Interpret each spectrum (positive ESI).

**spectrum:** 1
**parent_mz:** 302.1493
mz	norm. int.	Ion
62.001	48	C4N+
85.041	53
86.078	52
114.083	48
115.094	49
116.107	55	C6H14NO+
129.100	85
130.063	1000
130.101	71
131.068	51
136.067	66
141.101	59	C7H13N2O+
144.082	69
146.061	130
147.077	140	C5H11N2O3+
149.054	57
150.047	47
155.117	91	C8H15N2O+
157.135	45
159.052	48
159.090	90	C10H11N2+
160.095	63	C7H14NO3+
170.058	204	C11H8NO+
171.073	45
172.078	47
173.127	65
179.112	47
188.069	250	C11H10NO2+
199.085	72	C12H11N2O+
204.082	55
205.089	54
209.061	45
214.093	57
244.128	67
249.138	51
258.055	49
END
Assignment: Best ion formula, uncertain: C16H20N3O3+. Estimated probability 0.60. Elutes at 2.4 min.

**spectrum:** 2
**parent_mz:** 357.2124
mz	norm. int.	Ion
84.045	185
84.080	145	C5H10N+
86.096	77	C5H12N+
102.055	129	C4H8NO2+
110.071	138	C5H8N3+
115.085	429	C5H11N2O+
116.089	63
129.102	1000	C6H13N2O+
130.048	296	C5H8NO3+
136.074	87
138.125	82
148.059	268	C5H10NO4+
181.130	75
182.139	66
183.112	55	C9H15N2O2+
183.149	326	C10H19N2O+
195.111	127	C10H15N2O2+
196.145	75
197.129	195	C10H17N2O2+
197.170	67
198.123	221	C9H16N3O2+
200.176	88
201.122	61	C9H17N2O3+
210.161	352
211.153	61	C10H19N4O+
214.152	63	C10H20N3O2+
226.118	836	C10H16N3O3+
227.119	86
228.166	112
243.134	112
294.184	90
297.226	80
307.207	57
322.184	73
325.186	92	C15H25N4O4+
342.249	54
END
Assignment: C16H29N4O5+; most likely C16H28N4O5 as [M+H]+. No structure assigned. Estimated probability 0.88. Elutes at 2.8 min.
Candidates for C16H28N4O5 [M+H]+, with the chance of each: Pro-Gln-Ile, CCC(C)C(NC(=O)C(CCC(N)=O)NC(=O)C1CCCN1)C(=O)O 16%; not listed 84%

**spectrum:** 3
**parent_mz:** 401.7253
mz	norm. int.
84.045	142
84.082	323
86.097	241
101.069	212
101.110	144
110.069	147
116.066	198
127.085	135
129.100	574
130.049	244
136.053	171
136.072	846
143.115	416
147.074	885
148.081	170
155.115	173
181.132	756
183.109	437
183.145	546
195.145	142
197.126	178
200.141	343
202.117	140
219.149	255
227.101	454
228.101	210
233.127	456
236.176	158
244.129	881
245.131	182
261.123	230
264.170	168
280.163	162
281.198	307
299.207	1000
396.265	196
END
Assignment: By mass alone: 147.074 C5H11N2O3+, 130.049 C5H8NO3+, 101.069 C4H9N2O+, 86.097 C5H12N+, 84.045 C4H6NO+. No formula scored well. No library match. Elutes at 2.7 min.

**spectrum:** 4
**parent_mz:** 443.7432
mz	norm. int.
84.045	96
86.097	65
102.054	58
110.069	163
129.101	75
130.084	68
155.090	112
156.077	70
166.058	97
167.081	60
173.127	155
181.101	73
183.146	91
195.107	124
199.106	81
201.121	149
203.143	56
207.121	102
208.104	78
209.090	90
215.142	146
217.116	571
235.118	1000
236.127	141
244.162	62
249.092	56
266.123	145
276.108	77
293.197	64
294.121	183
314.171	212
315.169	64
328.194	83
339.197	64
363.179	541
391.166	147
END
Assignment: By mass alone: 102.054 C4H8NO2+, 84.045 C4H6NO+. No formula scored well. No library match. Elutes at 2.7 min.

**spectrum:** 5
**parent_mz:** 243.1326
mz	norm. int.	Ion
84.044	1000	C4H6NO+
86.096	363	C5H12N+
121.081	128
132.094	67
133.062	54
133.101	63	C10H13+
136.062	56
137.111	63
152.103	120
153.105	57
156.068	58
169.131	96	C9H17N2O+
197.131	181
200.111	75
214.006	68
217.054	54
END
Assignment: C11H19N2O4+; most likely C11H18N2O4 as [M+H]+. No structure assigned. Estimated probability 0.81. Elutes at 2.7 min.
Candidates for C11H18N2O4 [M+H]+, with the chance of each: Pyroglutamylleucine, CC(C)CC(NC(=O)C1CCC(=O)N1)C(=O)O 35%; PyroglutamylIsoleucine, CCC(C)C(NC(=O)C1CCC(=O)N1)C(=O)O 6%; not listed 59%

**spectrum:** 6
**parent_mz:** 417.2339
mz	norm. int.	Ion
86.096	677	C5H12N+
98.059	61	C5H8NO+
102.054	229	C4H8NO2+
110.070	81	C5H8N3+
118.087	94	C5H12NO2+
124.038	152	C6H6NO2+
129.070	70	C10H9+
129.101	89	C6H13N2O+
130.049	78	C5H8NO3+
134.041	60
141.065	816	C6H9N2O2+
146.021	82
159.077	1000
160.077	79
165.102	63	C9H13N2O+
170.043	84	C7H8NO4+
170.127	62	C8H16N3O+
181.099	96	C14H13+
183.143	80
185.162	172
187.070	892	C7H11N2O4+
188.076	125
197.095	76	C14H13O+
197.125	378
201.120	64	C9H17N2O3+
215.135	385
216.143	84
226.116	76	C10H16N3O3+
231.171	410	C11H23N2O3+
241.130	83
244.129	71
249.092	65
249.136	66
254.151	70
284.128	66	C17H18NO3+
300.153	123	C13H22N3O5+
END
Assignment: C18H33N4O7+; most likely C18H32N4O7 as [M+H]+. No structure assigned. Estimated probability 0.82. Elutes at 2.5 min.

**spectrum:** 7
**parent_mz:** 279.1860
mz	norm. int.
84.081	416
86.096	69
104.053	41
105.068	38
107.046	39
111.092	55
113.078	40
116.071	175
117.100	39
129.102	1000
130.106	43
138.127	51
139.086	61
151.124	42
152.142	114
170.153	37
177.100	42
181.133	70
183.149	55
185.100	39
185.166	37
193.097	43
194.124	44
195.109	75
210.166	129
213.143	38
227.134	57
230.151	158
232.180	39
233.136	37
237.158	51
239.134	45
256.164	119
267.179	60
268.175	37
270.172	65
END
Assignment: By mass alone: 116.071 C5H10NO2+, 86.096 C5H12N+, 84.081 C5H10N+. No formula scored well. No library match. Elutes at 2.6 min.

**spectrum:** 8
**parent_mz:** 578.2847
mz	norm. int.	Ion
120.082	56	C5H14NS+
155.082	62
175.105	76
181.098	89
185.090	287	C8H13N2O3+
186.095	95
201.123	79	C9H17N2O3+
203.102	317	C8H15N2O4+
213.086	110	C9H13N2O4+
217.099	86
217.133	115	C13H17N2O+
222.088	77
226.119	123
229.154	1000	C11H21N2O3+
230.160	178	C9H20N5O2+
244.130	58
245.096	111
245.126	63	C14H17N2O2+
259.074	167
267.133	157	C13H19N2O4+
268.127	157	C12H18N3O4+
286.144	64
312.188	249
314.126	86
323.172	77	C12H27N4O4S+
331.164	167
332.127	310	C13H22N3O5S+
339.112	69	C10H19N4O9+
350.134	137
358.179	86
376.186	211
377.196	77
428.214	254
429.211	88
514.285	206
575.286	81
END
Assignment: C24H44N5O9S+; most likely C24H43N5O9S as [M+H]+. No structure assigned. Estimated probability 0.84. Elutes at 2.4 min.

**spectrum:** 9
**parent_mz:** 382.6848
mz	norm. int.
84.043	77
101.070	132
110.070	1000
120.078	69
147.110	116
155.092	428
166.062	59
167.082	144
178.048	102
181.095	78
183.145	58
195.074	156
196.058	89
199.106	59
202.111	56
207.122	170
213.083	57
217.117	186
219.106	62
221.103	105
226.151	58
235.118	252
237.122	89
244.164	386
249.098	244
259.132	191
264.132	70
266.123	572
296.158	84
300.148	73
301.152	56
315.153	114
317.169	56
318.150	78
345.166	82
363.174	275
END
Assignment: By mass alone: 101.070 C4H9N2O+. No formula scored well. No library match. Elutes at 2.7 min.

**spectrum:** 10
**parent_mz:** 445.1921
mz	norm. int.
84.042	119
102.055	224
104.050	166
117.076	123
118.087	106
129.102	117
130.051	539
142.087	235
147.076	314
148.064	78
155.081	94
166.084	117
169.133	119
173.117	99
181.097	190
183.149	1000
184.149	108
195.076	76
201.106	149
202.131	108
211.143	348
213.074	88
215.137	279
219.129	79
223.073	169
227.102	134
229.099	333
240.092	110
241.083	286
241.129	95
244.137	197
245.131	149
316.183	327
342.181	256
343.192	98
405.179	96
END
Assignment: By mass alone: 142.087 C7H12NO2+, 104.050 C7H6N+, 102.055 C4H8NO2+. No formula scored well. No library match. Elutes at 2.4 min.

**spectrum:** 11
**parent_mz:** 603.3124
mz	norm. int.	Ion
136.075	73	C8H10NO+
147.076	124	C5H11N2O3+
169.133	114	C9H17N2O+
197.128	165	C10H17N2O2+
198.131	31
227.100	42	C10H15N2O4+
233.129	63	C13H17N2O2+
244.128	1000	C10H18N3O4+
245.131	107
261.124	51
360.191	52
407.191	78
408.194	21
504.243	61	C24H34N5O7+
603.311	216	C29H43N6O8+ precursor
END
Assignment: Likely CC(C)C(N)C(=O)N1CCCC1C(=O)NC(Cc1ccc(O)cc1)C(=O)N1CCCC1C(=O)NC(CCC(N)=O)C(=O)O or a close isomer (C29H42N6O8, [M+H]+). Class: Polypeptides. Estimated probability 0.78. Elutes at 2.8 min.
Candidates for C29H42N6O8 [M+H]+, with the chance of each: CC(C)C(N)C(=O)N1CCCC1C(=O)NC(Cc1ccc(O)cc1)C(=O)N1CCCC1C(=O)NC(CCC(N)=O)C(=O)O 78%; not listed 22%

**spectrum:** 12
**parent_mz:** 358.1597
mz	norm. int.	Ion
84.046	190
86.100	306
88.038	119	C3H6NO2+
93.045	92	C5H5N2+
110.072	368
129.100	202
132.100	322	C6H14NO2+
136.040	94
136.079	179
139.048	330
155.083	101	C12H11+
156.078	227
156.102	100	C8H14NO2+
166.090	232
175.117	96
181.062	1000
182.043	222	C8H8NO4+
182.066	231
183.114	171
187.105	163	C8H15N2O3+
195.119	118
197.131	116
199.070	263	C8H11N2O4+
201.125	381
202.042	89
209.058	136	C14H9O2+
209.094	133
212.093	191
225.123	95	C11H17N2O3+
229.115	112	C10H17N2O4+
243.130	91	C11H19N2O4+
247.127	187	C10H19N2O5+
259.073	96
272.133	300
315.170	107
338.214	96
END
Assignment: Best ion formula, uncertain: C15H24N3O7+. A better scan would help confirm this. Estimated probability 0.74. Elutes at 2.6 min.

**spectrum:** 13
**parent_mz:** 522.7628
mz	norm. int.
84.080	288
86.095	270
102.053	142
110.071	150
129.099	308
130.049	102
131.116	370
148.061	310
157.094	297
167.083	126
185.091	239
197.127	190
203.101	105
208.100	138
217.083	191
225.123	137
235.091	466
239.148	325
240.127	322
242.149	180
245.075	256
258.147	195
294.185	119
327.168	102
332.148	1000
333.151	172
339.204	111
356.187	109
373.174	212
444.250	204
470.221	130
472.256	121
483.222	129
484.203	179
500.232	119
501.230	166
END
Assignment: By mass alone: 130.049 C5H8NO3+, 102.053 C4H8NO2+, 86.095 C5H12N+, 84.080 C5H10N+. No formula scored well. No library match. Elutes at 2.5 min.

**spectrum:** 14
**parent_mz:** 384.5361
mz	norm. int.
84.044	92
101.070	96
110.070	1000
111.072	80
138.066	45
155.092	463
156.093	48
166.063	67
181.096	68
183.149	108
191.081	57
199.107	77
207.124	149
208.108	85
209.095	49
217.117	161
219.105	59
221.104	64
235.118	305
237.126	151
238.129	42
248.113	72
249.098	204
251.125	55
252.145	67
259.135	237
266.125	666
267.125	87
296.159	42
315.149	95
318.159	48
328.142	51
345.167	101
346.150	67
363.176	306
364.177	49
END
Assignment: By mass alone: 101.070 C4H9N2O+, 84.044 C4H6NO+. No formula scored well. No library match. Elutes at 2.5 min.

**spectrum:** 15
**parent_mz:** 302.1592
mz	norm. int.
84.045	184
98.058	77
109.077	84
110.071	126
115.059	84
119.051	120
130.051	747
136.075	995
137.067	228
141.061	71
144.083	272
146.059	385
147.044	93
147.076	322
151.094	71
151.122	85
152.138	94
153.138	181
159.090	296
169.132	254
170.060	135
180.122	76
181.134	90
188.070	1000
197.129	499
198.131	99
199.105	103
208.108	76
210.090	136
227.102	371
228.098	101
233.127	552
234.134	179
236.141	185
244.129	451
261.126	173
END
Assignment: By mass alone: 153.138 C9H17N2+, 151.122 C9H15N2+. No formula scored well. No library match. Elutes at 2.8 min.

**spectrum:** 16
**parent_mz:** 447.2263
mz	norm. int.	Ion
84.045	87	C4H6NO+
102.051	59
104.051	195	C4H10NS+
105.057	99
110.072	59
129.100	89	C6H13N2O+
130.049	231	C5H8NO3+
132.099	59
138.047	49
147.077	86
173.126	61
183.149	1000	C10H19N2O+
184.152	121
187.087	55	C11H11N2O+
187.145	48
201.105	210	C9H17N2OS+
202.103	140
203.104	103
211.142	324	C11H19N2O2+
213.074	54
215.138	116	C10H19N2O3+
219.135	61
220.136	58	C10H22NO2S+
229.100	287
237.123	76
241.081	57	C10H13N2O5+
253.080	130	C11H13N2O5+
266.164	52	C17H20N3+
306.108	169	C11H20N3O5S+
316.185	310
342.182	172
343.179	62	C15H27N4O3S+
350.132	382
351.128	61
405.176	75	C16H29N4O6S+
421.147	66
END
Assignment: C19H35N4O6S+; most likely C19H34N4O6S as [M+H]+. No structure assigned. Estimated probability 0.86. Elutes at 2.4 min.

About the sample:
Source: Staphylococcus aureus
Mass spectrometer: impact
This injection: medium: RPMI + 10% LB; strain: D592; time: 1.50 h; method: positive polarity, MS2
Study: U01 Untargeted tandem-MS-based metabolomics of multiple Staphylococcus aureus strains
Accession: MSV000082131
